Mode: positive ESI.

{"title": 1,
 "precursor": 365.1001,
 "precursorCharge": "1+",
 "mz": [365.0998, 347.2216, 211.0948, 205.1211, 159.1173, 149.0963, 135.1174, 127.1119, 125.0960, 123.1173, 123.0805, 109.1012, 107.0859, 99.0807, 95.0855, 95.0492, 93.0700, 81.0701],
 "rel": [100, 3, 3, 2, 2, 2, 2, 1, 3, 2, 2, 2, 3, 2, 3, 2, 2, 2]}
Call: Ion formula probably C19H18NaO6+. Elutes at 278 s.
Peak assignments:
  365.0998: C19H18NaO6+ precursor
  159.1173: C12H15+
  149.0963: C10H13O+
  125.0960: C8H13O+
  123.0805: C8H11O+
  109.1012: C8H13+
  107.0859: C8H11+
  99.0807: C6H11O+
  95.0855: C7H11+
  95.0492: C6H7O+
  93.0700: C7H9+
  81.0701: C6H9+

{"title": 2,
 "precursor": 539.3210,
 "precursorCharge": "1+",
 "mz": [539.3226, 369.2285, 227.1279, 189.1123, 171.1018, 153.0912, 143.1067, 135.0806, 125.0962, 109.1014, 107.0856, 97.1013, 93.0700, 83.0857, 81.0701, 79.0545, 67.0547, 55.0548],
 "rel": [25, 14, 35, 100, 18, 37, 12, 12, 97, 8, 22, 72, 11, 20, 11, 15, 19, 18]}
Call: Ion formula probably C29H47O9+. Another ion of the same compound would help confirm this. Elutes at 278 s.
Peak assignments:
  539.3226: C29H47O9+ precursor
  369.2285: C20H33O6+
  227.1279: C12H19O4+
  189.1123: C9H17O4+
  171.1018: C9H15O3+
  153.0912: C9H13O2+
  143.1067: C8H15O2+
  135.0806: C9H11O+
  125.0962: C8H13O+
  109.1014: C8H13+
  107.0856: C8H11+
  97.1013: C7H13+
  93.0700: C7H9+
  83.0857: C6H11+
  81.0701: C6H9+
  79.0545: C6H7+
  67.0547: C5H7+
  55.0548: C4H7+

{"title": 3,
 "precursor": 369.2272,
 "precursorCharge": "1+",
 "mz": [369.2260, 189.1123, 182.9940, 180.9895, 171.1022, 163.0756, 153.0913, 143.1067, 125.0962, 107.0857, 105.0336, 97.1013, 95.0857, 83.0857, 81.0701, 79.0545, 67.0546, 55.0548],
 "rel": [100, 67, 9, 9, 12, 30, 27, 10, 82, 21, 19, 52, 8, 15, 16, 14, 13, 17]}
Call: Tentative formulas, best first: C20H33O6+ (90% of fragment height). If C20H33O6+: main product ions: 189.1123 C9H17O4+, 171.1022 C9H15O3+, 163.0756 C10H11O2+, 153.0913 C9H13O2+, 143.1067 C8H15O2+, 125.0962 C8H13O+, 107.0857 C8H11+, 105.0336 C7H5O+, 97.1013 C7H13+, 95.0857 C7H11+, 83.0857 C6H11+, 81.0701 C6H9+, 79.0545 C6H7+, 67.0546 C5H7+, 55.0548 C4H7+. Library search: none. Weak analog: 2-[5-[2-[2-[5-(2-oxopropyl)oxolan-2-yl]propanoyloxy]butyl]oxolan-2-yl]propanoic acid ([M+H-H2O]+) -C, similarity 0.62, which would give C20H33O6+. Elutes at 279 s.

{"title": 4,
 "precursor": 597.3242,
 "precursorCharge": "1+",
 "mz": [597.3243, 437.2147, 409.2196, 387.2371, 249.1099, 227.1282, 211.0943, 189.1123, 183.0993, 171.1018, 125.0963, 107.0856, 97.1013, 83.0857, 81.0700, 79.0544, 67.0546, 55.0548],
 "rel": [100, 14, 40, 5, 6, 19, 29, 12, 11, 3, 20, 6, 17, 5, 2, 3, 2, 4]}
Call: Ion formula probably C29H50NaO11+. Elutes at 279 s.
Peak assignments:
  597.3243: C29H50NaO11+ precursor
  437.2147: C21H34NaO8+
  409.2196: C20H34NaO7+
  249.1099: C12H18NaO4+
  227.1282: C12H19O4+
  211.0943: C9H16NaO4+
  189.1123: C9H17O4+
  183.0993: C8H16NaO3+
  171.1018: C9H15O3+
  125.0963: C8H13O+
  107.0856: C8H11+
  97.1013: C7H13+
  83.0857: C6H11+
  81.0700: C6H9+
  79.0544: C6H7+
  67.0546: C5H7+
  55.0548: C4H7+

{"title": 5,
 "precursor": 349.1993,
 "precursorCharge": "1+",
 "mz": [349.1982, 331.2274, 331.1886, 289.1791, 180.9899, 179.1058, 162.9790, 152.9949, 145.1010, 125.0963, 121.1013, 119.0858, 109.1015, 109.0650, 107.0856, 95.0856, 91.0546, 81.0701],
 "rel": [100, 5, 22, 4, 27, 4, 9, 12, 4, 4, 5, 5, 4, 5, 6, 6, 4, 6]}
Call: C18H30NaO5+; most likely C18H30O5 as [M+Na]+. No structure assigned. Elutes at 280 s.
Peak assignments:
  349.1982: C18H30NaO5+ precursor
  331.1886: C18H28NaO4+ (loss of H2O)
  145.1010: C11H13+
  125.0963: C8H13O+
  121.1013: C9H13+
  119.0858: C9H11+
  109.1015: C8H13+
  109.0650: C7H9O+
  107.0856: C8H11+
  95.0856: C7H11+
  91.0546: C7H7+
  81.0701: C6H9+

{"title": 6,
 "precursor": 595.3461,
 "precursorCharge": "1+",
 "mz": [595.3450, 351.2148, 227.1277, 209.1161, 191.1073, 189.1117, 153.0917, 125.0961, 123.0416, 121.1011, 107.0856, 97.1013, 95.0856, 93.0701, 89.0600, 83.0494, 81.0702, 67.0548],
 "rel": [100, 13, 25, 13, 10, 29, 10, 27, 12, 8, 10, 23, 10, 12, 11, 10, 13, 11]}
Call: Ion formula probably C32H51O10+. Elutes at 281 s.
Peak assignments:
  595.3450: C32H51O10+ precursor
  227.1277: C12H19O4+
  191.1073: C12H15O2+
  189.1117: C9H17O4+
  153.0917: C9H13O2+
  125.0961: C8H13O+
  121.1011: C9H13+
  107.0856: C8H11+
  97.1013: C7H13+
  95.0856: C7H11+
  93.0701: C7H9+
  89.0600: C4H9O2+
  83.0494: C5H7O+
  81.0702: C6H9+
  67.0548: C5H7+

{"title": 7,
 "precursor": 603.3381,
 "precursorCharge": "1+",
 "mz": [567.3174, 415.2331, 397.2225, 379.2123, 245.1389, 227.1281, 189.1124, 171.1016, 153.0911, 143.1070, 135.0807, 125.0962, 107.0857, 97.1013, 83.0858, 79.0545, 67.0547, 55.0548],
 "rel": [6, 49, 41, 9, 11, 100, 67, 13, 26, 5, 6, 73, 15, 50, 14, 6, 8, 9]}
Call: Ion formula probably C30H51O12+. Elutes at 282 s.
Peak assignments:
  567.3174: C30H47O10+ (loss of 2 H2O)
  415.2331: C21H35O8+
  397.2225: C21H33O7+
  379.2123: C21H31O6+
  245.1389: C12H21O5+
  227.1281: C12H19O4+
  189.1124: C9H17O4+
  171.1016: C9H15O3+
  153.0911: C9H13O2+
  143.1070: C8H15O2+
  135.0807: C9H11O+
  125.0962: C8H13O+
  107.0857: C8H11+
  97.1013: C7H13+
  83.0858: C6H11+
  79.0545: C6H7+
  67.0547: C5H7+
  55.0548: C4H7+

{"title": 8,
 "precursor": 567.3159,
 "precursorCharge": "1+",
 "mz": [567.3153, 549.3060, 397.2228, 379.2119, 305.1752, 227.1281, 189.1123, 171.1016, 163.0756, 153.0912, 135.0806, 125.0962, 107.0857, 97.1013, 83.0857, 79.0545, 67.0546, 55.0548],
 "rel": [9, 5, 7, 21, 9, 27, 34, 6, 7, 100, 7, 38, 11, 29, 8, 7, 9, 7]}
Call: Ion formula probably C30H47O10+. Another ion of the same compound would help confirm this. Elutes at 282 s.
Peak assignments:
  567.3153: C30H47O10+ precursor
  549.3060: C30H45O9+ (loss of H2O)
  397.2228: C21H33O7+
  379.2119: C21H31O6+
  305.1752: C18H25O4+
  227.1281: C12H19O4+
  189.1123: C9H17O4+
  171.1016: C9H15O3+
  163.0756: C10H11O2+
  153.0912: C9H13O2+
  135.0806: C9H11O+
  125.0962: C8H13O+
  107.0857: C8H11+
  97.1013: C7H13+
  83.0857: C6H11+
  79.0545: C6H7+
  67.0546: C5H7+
  55.0548: C4H7+

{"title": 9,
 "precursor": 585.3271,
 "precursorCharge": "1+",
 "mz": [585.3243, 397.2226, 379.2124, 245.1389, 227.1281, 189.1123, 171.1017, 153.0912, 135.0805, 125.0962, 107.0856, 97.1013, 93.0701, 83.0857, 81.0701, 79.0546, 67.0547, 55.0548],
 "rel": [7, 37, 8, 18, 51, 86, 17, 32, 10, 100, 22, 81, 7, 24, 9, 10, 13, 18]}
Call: Ion formula probably C30H49O11+. Elutes at 283 s.
Peak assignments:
  585.3243: C30H49O11+ precursor
  397.2226: C21H33O7+
  379.2124: C21H31O6+
  245.1389: C12H21O5+
  227.1281: C12H19O4+
  189.1123: C9H17O4+
  171.1017: C9H15O3+
  153.0912: C9H13O2+
  135.0805: C9H11O+
  125.0962: C8H13O+
  107.0856: C8H11+
  97.1013: C7H13+
  93.0701: C7H9+
  83.0857: C6H11+
  81.0701: C6H9+
  79.0546: C6H7+
  67.0547: C5H7+
  55.0548: C4H7+

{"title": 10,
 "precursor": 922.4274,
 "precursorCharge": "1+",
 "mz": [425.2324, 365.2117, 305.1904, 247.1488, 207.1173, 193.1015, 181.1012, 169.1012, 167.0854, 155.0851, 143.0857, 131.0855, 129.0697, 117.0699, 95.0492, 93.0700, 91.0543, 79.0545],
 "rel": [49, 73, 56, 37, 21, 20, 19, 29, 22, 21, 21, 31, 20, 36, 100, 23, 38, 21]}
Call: Fragments with one fitting formula: 169.1012 C13H13+, 155.0851 C12H11+, 143.0857 C11H11+, 131.0855 C10H11+, 129.0697 C10H9+, 117.0699 C9H9+, 95.0492 C6H7O+, 93.0700 C7H9+, 91.0543 C7H7+, 79.0545 C6H7+. Often a marker: 91.0543 (benzyl or tropylium); isomers are possible. No formula scored well. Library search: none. Elutes at 283 s.

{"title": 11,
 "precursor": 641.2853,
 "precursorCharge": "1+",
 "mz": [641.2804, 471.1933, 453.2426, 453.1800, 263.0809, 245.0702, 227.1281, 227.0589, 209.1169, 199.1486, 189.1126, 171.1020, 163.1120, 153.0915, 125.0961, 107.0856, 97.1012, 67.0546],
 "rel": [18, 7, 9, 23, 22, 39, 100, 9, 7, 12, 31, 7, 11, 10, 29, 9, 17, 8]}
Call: Fragments with one fitting formula: 171.1020 C9H15O3+, 163.1120 C11H15O+, 153.0915 C9H13O2+, 125.0961 C8H13O+, 107.0856 C8H11+, 97.1012 C7H13+, 67.0546 C5H7+. Tentative formulas, best first: C29H45N4O10S+ (100% of fragment height). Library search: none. Elutes at 283 s.

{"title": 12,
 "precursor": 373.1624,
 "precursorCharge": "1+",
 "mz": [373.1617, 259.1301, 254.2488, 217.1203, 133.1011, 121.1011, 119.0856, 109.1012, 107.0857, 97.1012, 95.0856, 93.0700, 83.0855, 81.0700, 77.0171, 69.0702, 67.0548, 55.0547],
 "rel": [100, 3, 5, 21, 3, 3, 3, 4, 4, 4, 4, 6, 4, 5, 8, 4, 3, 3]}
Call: C19H26NaO6+; most likely C19H26O6 as [M+Na]+. No structure assigned. Elutes at 284 s.
Peak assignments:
  373.1617: C19H26NaO6+ precursor
  259.1301: C14H20NaO3+
  217.1203: C12H18NaO2+
  133.1011: C10H13+
  121.1011: C9H13+
  119.0856: C9H11+
  109.1012: C8H13+
  107.0857: C8H11+
  97.1012: C7H13+
  95.0856: C7H11+
  93.0700: C7H9+
  83.0855: C6H11+
  81.0700: C6H9+
  69.0702: C5H9+
  67.0548: C5H7+
  55.0547: C4H7+

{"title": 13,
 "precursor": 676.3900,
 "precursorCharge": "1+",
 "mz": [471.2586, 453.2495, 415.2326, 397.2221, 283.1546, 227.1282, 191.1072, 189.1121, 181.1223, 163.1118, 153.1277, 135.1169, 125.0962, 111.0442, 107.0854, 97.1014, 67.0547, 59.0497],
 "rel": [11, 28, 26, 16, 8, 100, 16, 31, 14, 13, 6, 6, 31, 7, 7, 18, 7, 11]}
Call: Tentative formulas, best first: C33H58NO13+ (100% of fragment height). If right, neutral C33H54O13, [M+NH4]+. If C33H58NO13+: fragments: 471.2586 C24H39O9+, 453.2495 C24H37O8+, 415.2326 C21H35O8+, 397.2221 C21H33O7+, 283.1546 C15H23O5+, 227.1282 C12H19O4+, 191.1072 C12H15O2+, 189.1121 C9H17O4+, 181.1223 C11H17O2+, 163.1118 C11H15O+, 153.1277 C10H17O+, 135.1169 C10H15+, 125.0962 C8H13O+, 111.0442 C6H7O2+, 107.0854 C8H11+, 97.1014 C7H13+, 67.0547 C5H7+, 59.0497 C3H7O+. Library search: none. Elutes at 285 s.

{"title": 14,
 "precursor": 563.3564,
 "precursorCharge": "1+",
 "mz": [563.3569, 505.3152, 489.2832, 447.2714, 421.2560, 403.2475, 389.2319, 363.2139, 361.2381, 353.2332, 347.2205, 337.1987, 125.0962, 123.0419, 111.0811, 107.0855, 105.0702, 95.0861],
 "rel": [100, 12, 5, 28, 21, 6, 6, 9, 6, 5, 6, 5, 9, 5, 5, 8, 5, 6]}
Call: C30H52NaO8+; most likely C30H52O8 as [M+Na]+. No structure assigned. This scan alone may not settle the call. Elutes at 285 s.
Chance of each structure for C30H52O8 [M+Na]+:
  17% CC(C)(O)C=CCC(C)(O)C1CCC(C)(C2CCC(C3(C)CCC(C(C)(O)CC=CC(C)(C)OO)O3)O2)O1
  83% other
Peak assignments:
  563.3569: C30H52NaO8+ precursor
  489.2832: C26H42NaO7+ (loss of C4H10O)
  447.2714: C24H40NaO6+
  421.2560: C22H38NaO6+
  403.2475: C22H36NaO5+
  389.2319: C21H34NaO5+
  363.2139: C19H32NaO5+
  361.2381: C22H33O4+
  353.2332: C20H33O5+
  347.2205: C19H32NaO4+
  337.1987: C17H30NaO5+
  125.0962: C8H13O+
  123.0419: C5H8NaO2+
  111.0811: C7H11O+
  107.0855: C8H11+
  105.0702: C8H9+
  95.0861: C7H11+

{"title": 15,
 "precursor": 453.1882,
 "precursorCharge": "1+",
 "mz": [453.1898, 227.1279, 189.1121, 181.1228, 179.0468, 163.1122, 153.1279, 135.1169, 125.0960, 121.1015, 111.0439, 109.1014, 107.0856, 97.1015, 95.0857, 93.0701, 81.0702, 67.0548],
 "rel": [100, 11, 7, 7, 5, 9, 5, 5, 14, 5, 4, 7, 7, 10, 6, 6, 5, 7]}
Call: C24H30NaO7+; most likely C24H30O7 as [M+Na]+. No structure assigned. Another ion of the same compound would help confirm this. Elutes at 285 s.
Peak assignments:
  453.1898: C24H30NaO7+ precursor
  227.1279: C12H19O4+
  189.1121: C9H17O4+
  181.1228: C11H17O2+
  179.0468: C11H8NaO+
  163.1122: C11H15O+
  153.1279: C10H17O+
  135.1169: C10H15+
  125.0960: C8H13O+
  121.1015: C9H13+
  111.0439: C6H7O2+
  109.1014: C8H13+
  107.0856: C8H11+
  97.1015: C7H13+
  95.0857: C7H11+
  93.0701: C7H9+
  81.0702: C6H9+
  67.0548: C5H7+

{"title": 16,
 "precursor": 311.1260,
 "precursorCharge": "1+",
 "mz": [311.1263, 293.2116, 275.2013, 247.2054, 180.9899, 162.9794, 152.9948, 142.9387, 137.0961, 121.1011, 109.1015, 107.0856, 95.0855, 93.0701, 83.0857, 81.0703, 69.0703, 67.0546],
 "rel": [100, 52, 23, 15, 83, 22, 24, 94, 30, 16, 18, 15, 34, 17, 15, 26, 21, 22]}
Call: Fragments with one fitting formula: 137.0961 C9H13O+, 121.1011 C9H13+, 109.1015 C8H13+, 107.0856 C8H11+, 95.0855 C7H11+, 93.0701 C7H9+, 83.0857 C6H11+, 81.0703 C6H9+, 69.0703 C5H9+, 67.0546 C5H7+. No formula scored well. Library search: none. Elutes at 286 s.

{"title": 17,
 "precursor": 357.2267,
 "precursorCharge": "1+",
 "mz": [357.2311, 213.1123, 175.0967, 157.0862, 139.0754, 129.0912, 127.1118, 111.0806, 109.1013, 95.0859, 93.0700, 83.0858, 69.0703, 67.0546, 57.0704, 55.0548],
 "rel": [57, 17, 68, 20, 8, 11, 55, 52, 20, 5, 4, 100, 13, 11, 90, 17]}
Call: Tentative formulas, best first: C19H33O6+ (98% of fragment height). If right, neutral C19H32O6, [M+H]+. If C19H33O6+: assigned ions: 213.1123 C11H17O4+, 175.0967 C8H15O4+, 157.0862 C8H13O3+, 139.0754 C8H11O2+, 129.0912 C7H13O2+, 127.1118 C8H15O+, 111.0806 C7H11O+, 109.1013 C8H13+, 95.0859 C7H11+, 93.0700 C7H9+, 83.0858 C6H11+, 69.0703 C5H9+, 67.0546 C5H7+, 57.0704 C4H9+, 55.0548 C4H7+. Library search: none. Elutes at 286 s.

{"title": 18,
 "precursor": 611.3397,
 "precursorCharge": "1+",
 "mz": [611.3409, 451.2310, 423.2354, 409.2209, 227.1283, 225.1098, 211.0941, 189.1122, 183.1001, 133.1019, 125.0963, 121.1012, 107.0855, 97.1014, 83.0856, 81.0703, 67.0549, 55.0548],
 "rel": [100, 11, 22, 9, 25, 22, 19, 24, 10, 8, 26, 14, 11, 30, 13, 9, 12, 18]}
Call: Fragments with one fitting formula: 133.1019 C10H13+, 125.0963 C8H13O+, 121.1012 C9H13+, 107.0855 C8H11+, 97.1014 C7H13+, 83.0856 C6H11+, 81.0703 C6H9+, 67.0549 C5H7+, 55.0548 C4H7+. No formula scored well. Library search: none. Elutes at 288 s.

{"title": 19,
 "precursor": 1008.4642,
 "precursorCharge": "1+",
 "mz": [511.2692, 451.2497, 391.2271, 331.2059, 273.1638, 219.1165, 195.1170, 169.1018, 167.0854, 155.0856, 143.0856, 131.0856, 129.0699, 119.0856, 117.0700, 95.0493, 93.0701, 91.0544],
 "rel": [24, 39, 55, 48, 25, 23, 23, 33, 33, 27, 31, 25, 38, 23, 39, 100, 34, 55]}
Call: Fragments with one fitting formula: 169.1018 C13H13+, 155.0856 C12H11+, 143.0856 C11H11+, 131.0856 C10H11+, 129.0699 C10H9+, 119.0856 C9H11+, 117.0700 C9H9+, 95.0493 C6H7O+, 93.0701 C7H9+, 91.0544 C7H7+. Often a marker: 91.0544 (benzyl or tropylium); isomers are possible. No formula scored well. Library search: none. Elutes at 288 s.

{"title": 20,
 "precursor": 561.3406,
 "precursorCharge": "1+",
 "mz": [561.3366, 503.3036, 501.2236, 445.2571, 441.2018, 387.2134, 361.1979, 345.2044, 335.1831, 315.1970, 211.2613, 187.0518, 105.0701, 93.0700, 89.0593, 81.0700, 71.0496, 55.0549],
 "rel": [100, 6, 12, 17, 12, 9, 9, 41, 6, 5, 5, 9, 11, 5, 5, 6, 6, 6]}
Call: Fragments with one fitting formula: 105.0701 C8H9+, 93.0700 C7H9+, 89.0593 C4H9O2+, 81.0700 C6H9+, 71.0496 C4H7O+, 55.0549 C4H7+. No formula scored well. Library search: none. Elutes at 289 s.

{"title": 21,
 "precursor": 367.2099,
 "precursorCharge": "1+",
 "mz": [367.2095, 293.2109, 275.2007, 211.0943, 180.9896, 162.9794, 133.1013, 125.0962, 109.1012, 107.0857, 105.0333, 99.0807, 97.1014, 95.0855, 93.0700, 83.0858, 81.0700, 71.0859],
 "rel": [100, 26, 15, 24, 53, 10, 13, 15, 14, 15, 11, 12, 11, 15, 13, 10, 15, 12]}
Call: C18H32NaO6+; most likely C18H32O6 as [M+Na]+. No structure assigned. Elutes at 290 s.
Chance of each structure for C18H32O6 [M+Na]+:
  11% 9-(octanoyloxymethoxy)-9-oxononanoic acid, CCCCCCCC(=O)OCOC(=O)CCCCCCCC(=O)O
  89% other
Peak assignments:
  367.2095: C18H32NaO6+ precursor
  293.2109: C18H29O3+ (loss of H3NaO3)
  275.2007: C18H27O2+ (loss of H5NaO4)
  211.0943: C9H16NaO4+
  133.1013: C10H13+
  125.0962: C8H13O+
  109.1012: C8H13+
  107.0857: C8H11+
  105.0333: C7H5O+
  99.0807: C6H11O+
  97.1014: C7H13+
  95.0855: C7H11+
  93.0700: C7H9+
  83.0858: C6H11+
  81.0700: C6H9+
  71.0859: C5H11+

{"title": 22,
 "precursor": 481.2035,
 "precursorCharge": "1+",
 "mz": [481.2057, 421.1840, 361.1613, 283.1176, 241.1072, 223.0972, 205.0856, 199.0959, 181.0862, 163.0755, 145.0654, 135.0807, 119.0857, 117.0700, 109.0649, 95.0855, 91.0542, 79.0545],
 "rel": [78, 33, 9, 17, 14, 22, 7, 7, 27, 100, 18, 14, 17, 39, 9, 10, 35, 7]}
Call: Fragments with one fitting formula: 135.0807 C9H11O+, 119.0857 C9H11+, 117.0700 C9H9+, 109.0649 C7H9O+, 95.0855 C7H11+, 91.0542 C7H7+, 79.0545 C6H7+. Often a marker: 91.0542 (benzyl or tropylium); isomers are possible. No formula scored well. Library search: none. Elutes at 290 s.

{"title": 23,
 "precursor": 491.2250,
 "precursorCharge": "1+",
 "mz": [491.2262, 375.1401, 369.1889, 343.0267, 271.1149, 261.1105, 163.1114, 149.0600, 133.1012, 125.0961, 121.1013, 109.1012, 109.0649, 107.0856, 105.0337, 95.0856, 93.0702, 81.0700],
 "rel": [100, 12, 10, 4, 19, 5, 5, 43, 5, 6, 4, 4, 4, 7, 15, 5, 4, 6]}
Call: C24H36NaO9+; most likely C24H36O9 as [M+Na]+. No structure assigned. Elutes at 290 s.
Peak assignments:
  491.2262: C24H36NaO9+ precursor
  369.1889: C17H30NaO7+
  271.1149: C11H20NaO6+
  261.1105: C13H18NaO4+
  163.1114: C11H15O+
  149.0600: C9H9O2+
  133.1012: C10H13+
  125.0961: C8H13O+
  121.1013: C9H13+
  109.1012: C8H13+
  109.0649: C7H9O+
  107.0856: C8H11+
  105.0337: C7H5O+
  95.0856: C7H11+
  93.0702: C7H9+
  81.0700: C6H9+

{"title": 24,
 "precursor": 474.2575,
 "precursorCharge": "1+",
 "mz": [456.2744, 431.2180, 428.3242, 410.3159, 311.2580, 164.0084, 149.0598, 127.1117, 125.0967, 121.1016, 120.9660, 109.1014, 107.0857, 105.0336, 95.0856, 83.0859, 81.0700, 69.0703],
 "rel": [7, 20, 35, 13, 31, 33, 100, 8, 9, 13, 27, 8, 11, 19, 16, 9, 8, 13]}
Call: Ion formula probably C21H42NNaO7P+. This scan alone may not settle the call. Elutes at 291 s.
Peak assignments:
  431.2180: C19H37NaO7P+ (loss of C2H5N)
  311.2580: C19H35O3+
  164.0084: C2H8NNaO4P+
  149.0598: C9H9O2+
  127.1117: C8H15O+
  125.0967: C8H13O+
  121.1016: C9H13+
  109.1014: C8H13+
  107.0857: C8H11+
  105.0336: C7H5O+
  95.0856: C7H11+
  83.0859: C6H11+
  81.0700: C6H9+
  69.0703: C5H9+

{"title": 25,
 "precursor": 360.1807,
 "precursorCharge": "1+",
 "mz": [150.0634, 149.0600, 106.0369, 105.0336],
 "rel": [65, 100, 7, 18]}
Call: Ion formula probably C20H26NO5+. Elutes at 292 s.
Peak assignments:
  149.0600: C9H9O2+
  105.0336: C7H5O+

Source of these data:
Species: Homo sapiens
Mass spectrometer: Q Exactive
Method: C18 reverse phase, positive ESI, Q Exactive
Treatment: bacteriophage therapy with antibiotics
Time: day 9
Extract: methanol-water (4:1)
Material: saliva swab
Clinical group: Staphylococcus aureus device infection
Dataset: Bacteriophage
Keywords: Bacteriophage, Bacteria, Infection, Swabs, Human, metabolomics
